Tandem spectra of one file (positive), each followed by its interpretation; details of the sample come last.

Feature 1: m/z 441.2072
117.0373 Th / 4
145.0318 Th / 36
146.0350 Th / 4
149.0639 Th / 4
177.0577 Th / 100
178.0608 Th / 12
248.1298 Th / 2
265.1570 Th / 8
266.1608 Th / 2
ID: [M+H]+ of C24H28N2O6; best candidate, uncertain: Diferuloyl putrescine, COc1cc(C=CC(=O)NCCCCNC(=O)C=Cc2ccc(O)c(OC)c2)ccc1O. A better scan would help confirm this. RT = 4.4 min.
Peak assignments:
265.1570 C14H21N2O3+
Structure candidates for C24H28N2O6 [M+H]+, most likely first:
0.64 Diferuloyl putrescine, COc1cc(C=CC(=O)NCCCCNC(=O)C=Cc2ccc(O)c(OC)c2)ccc1O
0.36 other

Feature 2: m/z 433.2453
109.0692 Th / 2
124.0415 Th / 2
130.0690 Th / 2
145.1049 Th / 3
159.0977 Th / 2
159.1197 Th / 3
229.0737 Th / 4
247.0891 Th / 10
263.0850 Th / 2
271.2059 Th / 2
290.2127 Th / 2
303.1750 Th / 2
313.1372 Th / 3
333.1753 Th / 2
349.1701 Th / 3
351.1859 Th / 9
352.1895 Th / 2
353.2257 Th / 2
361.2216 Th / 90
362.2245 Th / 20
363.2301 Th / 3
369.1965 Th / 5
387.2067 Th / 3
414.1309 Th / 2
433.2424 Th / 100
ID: Ion formula probably C19H38NaO9+. RT = 4.3 min.
Peak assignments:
433.2424 C19H38NaO9+ precursor
229.0737 C10H13O6+
Structure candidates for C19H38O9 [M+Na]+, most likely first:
0.22 CCCCOCCOCCOCCOCCOCCOCCOCCC(=O)O
0.78 other

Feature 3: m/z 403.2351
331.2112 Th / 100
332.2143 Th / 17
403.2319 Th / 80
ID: Ion C18H36NaO8+, likely [M+Na]+ of C18H36O8; structure open. A better scan would help confirm this. RT = 4.5 min.
Structure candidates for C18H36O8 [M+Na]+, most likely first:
0.23 CC(O)COC(C)COC(C)COC(C)COC(C)COCCC(=O)O
0.09 CCC(C)COCCOCCOCCOCCOCCOCCC(=O)O
0.68 other

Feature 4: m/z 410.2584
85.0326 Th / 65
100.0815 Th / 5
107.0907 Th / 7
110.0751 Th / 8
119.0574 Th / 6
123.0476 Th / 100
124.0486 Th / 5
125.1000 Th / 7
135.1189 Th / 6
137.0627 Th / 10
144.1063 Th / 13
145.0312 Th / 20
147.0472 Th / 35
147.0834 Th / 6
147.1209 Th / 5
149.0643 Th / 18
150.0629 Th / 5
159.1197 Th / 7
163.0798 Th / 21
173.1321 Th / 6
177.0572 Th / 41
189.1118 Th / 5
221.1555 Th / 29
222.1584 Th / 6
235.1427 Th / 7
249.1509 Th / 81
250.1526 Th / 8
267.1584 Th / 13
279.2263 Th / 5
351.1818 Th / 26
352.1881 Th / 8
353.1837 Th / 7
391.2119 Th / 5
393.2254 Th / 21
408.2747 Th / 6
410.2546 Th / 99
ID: Ion formula probably C22H36NO6+. RT = 4.4 min

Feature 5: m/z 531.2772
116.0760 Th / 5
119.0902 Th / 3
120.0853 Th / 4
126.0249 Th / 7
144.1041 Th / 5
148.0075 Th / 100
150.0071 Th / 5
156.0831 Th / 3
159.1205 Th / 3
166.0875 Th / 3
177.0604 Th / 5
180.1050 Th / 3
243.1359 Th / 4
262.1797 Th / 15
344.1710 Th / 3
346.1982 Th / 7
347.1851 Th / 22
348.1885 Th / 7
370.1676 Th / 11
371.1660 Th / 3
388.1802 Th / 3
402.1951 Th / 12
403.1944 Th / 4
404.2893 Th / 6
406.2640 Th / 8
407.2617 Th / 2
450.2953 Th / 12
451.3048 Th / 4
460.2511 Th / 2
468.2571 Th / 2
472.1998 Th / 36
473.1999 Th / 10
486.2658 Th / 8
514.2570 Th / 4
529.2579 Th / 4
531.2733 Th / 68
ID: Ion C23H44N2NaO8S+, likely [M+Na]+ of C23H44N2O8S; structure open. RT = 4.4 min.
Peak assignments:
531.2733 C23H44N2NaO8S+ precursor
473.1999 C19H34N2NaO8S+ loss of C4H10
472.1998 C20H35NNaO8S+ loss of C3H9N
406.2640 C20H40NO5S+
370.1676 C16H29NNaO5S+
177.0604 C7H13O3S+
148.0075 C4H6NO3S+
144.1041 C7H14NO2+
120.0853 C5H14NS+
Structure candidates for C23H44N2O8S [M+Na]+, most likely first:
0.20 C[N+](C)(C)CC(CC(=O)[O-])OC(=O)CCCCCCCCCCCCC(=O)NCCS(=O)(=O)O (in silico)
0.80 other

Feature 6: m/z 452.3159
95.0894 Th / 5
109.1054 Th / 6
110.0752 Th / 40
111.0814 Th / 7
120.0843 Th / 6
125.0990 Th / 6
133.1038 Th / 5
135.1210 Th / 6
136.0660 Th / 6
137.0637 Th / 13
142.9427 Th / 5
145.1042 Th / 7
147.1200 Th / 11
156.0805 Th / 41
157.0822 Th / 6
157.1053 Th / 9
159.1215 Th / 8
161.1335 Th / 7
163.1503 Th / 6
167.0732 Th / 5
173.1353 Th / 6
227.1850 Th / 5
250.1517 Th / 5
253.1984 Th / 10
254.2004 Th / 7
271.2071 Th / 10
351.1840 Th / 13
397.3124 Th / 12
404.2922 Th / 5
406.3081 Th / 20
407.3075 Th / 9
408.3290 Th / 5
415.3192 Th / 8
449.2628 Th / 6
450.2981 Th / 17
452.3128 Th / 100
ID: Ion formula probably C24H42N3O5+. A better scan would help confirm this. RT = 4.6 min

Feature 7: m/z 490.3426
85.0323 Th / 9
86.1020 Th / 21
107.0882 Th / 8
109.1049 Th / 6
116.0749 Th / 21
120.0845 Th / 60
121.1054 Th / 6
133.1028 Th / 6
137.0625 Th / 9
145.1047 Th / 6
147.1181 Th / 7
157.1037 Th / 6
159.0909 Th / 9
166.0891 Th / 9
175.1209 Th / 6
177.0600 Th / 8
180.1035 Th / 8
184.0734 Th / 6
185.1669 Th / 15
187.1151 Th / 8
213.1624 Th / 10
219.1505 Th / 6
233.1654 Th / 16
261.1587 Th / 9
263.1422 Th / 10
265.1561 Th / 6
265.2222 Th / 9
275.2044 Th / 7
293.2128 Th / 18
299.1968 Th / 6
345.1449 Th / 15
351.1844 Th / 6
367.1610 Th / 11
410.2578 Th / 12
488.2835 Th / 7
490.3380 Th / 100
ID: Not annotated. RT = 4.4 min

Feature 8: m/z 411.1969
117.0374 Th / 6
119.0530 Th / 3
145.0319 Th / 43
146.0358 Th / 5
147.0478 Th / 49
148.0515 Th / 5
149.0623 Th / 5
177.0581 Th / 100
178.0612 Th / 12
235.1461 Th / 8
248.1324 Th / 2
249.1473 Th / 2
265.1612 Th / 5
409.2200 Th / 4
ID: Likely COc1cc(C=CC(=O)NCCCCNC(=O)C=Cc2ccc(O)cc2)ccc1O (C23H26N2O5, [M+H]+). RT = 4.3 min

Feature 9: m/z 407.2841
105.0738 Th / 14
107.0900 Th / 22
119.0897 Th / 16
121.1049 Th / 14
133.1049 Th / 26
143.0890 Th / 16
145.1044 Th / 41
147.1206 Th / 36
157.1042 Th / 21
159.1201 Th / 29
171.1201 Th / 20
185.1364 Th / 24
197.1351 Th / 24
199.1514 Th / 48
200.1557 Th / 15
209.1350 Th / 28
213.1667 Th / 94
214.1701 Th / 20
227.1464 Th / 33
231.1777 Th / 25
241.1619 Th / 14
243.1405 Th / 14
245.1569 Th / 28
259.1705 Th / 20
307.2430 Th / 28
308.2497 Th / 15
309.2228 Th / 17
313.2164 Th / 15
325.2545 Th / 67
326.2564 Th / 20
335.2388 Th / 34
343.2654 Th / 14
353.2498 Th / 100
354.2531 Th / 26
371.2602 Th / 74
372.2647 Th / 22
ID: Ion formula C24H39O5+; adduct and structure open. A better scan would help confirm this. RT = 4.7 min.
Peak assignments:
371.2602 C24H35O3+ loss of 2 H2O
353.2498 C24H33O2+ loss of 3 H2O
343.2654 C23H35O2+ loss of CH2O2 + H2O
335.2388 C24H31O+ loss of H8O4
325.2545 C23H33O+ loss of CH6O4
313.2164 C21H29O2+ loss of C3H10O3
309.2228 C22H29O+ loss of C2H10O4
307.2430 C23H31+
259.1705 C17H23O2+
245.1569 C16H21O2+
231.1777 C16H23O+
213.1667 C16H21+
209.1350 C16H17+
197.1351 C15H17+

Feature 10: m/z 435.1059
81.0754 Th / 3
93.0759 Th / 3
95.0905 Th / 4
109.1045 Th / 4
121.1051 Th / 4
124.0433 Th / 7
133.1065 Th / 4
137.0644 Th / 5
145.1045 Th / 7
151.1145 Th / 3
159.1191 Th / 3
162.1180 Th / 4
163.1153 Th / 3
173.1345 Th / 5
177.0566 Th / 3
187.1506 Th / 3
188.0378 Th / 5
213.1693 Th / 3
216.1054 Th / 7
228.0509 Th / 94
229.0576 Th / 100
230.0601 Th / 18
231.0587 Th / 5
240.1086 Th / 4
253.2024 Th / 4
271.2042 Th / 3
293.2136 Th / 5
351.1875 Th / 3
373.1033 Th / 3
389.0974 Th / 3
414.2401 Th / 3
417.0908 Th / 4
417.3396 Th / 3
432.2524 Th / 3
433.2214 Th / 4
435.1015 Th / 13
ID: Tentative formulas, best first: C20H23N2O5S2+, score 0.35. RT = 4.7 min

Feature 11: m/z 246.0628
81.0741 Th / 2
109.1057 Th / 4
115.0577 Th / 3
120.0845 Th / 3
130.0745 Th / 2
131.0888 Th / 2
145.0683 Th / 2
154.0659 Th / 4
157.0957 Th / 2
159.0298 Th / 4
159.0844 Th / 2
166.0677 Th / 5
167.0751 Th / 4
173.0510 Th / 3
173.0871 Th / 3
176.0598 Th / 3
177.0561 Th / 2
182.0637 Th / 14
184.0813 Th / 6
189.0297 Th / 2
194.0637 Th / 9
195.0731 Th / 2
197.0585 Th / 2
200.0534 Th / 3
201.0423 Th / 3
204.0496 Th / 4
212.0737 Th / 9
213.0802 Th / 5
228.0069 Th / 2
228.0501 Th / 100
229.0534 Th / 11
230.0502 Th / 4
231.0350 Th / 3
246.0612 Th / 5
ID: Tentative formulas, best first: C9H12NO7+, score 0.65. If right, neutral C9H11NO7, [M+H]+. Under C9H12NO7+: main product ions: 228.0501 C9H10NO6+, 204.0496 C7H10NO6+. RT = 4.4 min

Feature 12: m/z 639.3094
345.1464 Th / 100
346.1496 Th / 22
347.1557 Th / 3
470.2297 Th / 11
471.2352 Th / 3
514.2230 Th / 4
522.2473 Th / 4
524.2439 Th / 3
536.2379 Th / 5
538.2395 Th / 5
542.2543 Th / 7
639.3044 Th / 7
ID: Ion formula probably C33H43N4O9+. A better scan would help confirm this. RT = 4.3 min.
Peak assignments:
639.3044 C33H43N4O9+ precursor
542.2543 C28H36N3O8+ loss of C5H7NO
538.2395 C32H32N3O5+
536.2379 C29H34N3O7+
470.2297 C25H32N3O6+
345.1464 C18H21N2O5+

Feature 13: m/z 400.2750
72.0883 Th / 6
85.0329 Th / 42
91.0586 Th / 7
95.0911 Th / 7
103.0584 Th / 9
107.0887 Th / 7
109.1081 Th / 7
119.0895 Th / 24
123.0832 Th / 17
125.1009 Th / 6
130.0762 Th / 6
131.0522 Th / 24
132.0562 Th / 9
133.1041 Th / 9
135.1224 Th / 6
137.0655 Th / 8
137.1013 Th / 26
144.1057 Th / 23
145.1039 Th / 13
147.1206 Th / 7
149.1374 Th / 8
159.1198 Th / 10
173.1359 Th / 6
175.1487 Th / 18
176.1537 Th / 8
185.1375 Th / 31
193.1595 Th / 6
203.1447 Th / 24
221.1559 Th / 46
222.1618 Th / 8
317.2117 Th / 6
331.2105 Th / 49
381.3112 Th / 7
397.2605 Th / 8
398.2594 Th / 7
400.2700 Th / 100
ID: Ion formula probably C21H38NO6+. A better scan would help confirm this. RT = 4.7 min

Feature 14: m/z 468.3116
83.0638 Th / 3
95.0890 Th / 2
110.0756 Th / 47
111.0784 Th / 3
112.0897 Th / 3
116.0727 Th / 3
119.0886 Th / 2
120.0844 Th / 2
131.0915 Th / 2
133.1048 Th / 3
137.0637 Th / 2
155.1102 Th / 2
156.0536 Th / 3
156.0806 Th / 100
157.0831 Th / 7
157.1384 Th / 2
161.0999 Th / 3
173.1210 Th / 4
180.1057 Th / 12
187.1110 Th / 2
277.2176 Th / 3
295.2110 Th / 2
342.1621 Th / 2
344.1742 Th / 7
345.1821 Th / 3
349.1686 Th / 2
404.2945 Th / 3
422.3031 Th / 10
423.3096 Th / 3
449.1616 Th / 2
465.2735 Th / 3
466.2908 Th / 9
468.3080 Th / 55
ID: Ion C24H42N3O6+, likely [M+H]+ of C24H41N3O6; structure open. A better scan would help confirm this. RT = 4.3 min.
Peak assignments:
468.3080 C24H42N3O6+ precursor
422.3031 C23H40N3O4+ loss of CH2O2
156.0806 C11H10N+

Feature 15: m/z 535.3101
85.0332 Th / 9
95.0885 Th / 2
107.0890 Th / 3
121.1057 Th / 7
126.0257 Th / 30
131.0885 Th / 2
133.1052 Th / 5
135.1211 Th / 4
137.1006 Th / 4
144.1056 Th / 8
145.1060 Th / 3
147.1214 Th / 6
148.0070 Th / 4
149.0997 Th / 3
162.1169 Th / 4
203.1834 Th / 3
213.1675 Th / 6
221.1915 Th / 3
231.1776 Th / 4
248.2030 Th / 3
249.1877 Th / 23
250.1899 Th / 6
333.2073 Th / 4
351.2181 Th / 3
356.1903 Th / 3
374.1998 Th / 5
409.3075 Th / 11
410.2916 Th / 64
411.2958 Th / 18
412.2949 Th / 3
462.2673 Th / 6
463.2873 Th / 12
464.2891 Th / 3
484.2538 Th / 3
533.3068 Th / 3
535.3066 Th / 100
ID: Ion formula probably C25H47N2O8S+. A better scan would help confirm this. RT = 4.7 min.
Peak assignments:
535.3066 C25H47N2O8S+ precursor
410.2916 C23H40NO5+
409.3075 C23H41N2O4+
374.1998 C18H32NO5S+
356.1903 C18H30NO4S+
351.2181 C20H31O5+
248.2030 C16H26NO+
221.1915 C15H25O+
213.1675 C13H25S+
203.1834 C12H27S+
149.0997 C7H17OS+
148.0070 C4H6NO3S+
147.1214 C8H19S+
133.1052 C7H17S+
Structure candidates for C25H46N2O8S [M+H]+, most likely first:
0.14 C[N+](C)(C)CC(CC(=O)[O-])OC(=O)CCCCCCCC=CCCCCCC(=O)NCCS(=O)(=O)O (in silico)
0.86 other

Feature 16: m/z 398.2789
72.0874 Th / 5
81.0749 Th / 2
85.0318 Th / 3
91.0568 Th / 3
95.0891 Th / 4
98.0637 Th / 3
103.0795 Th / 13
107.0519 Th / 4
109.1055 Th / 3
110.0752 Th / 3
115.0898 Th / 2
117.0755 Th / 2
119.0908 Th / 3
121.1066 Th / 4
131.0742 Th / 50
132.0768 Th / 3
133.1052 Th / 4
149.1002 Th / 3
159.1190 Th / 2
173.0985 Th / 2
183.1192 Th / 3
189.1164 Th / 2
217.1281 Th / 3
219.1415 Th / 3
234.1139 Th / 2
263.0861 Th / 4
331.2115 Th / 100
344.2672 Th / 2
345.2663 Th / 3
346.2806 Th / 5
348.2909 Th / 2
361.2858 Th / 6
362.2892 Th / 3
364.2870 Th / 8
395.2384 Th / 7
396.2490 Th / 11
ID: Ion formula probably C18H40NO8+. Another ion of the same compound would help confirm this. RT = 4.5 min.
Peak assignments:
331.2115 C17H31O6+ loss of CH9NO2

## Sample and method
Organism or sample type: Mus musculus
Instrument: impact
Preparation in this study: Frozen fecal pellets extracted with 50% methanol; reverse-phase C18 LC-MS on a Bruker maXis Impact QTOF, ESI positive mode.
Material: feces
Health: Chagas disease (infected)
Latitude and longitude as deposited: 32.84 N, 117.26 W
Extract: 50% methanol
Time: day 0 post-infection
Method: LC-MS C18 positive ESI, maXis Impact
Treatment: Trypanosoma cruzi infection (CL+Luc)
Infection phase: pre
Keywords: Chagas, fecal, Trypanosoma cruzi
Repository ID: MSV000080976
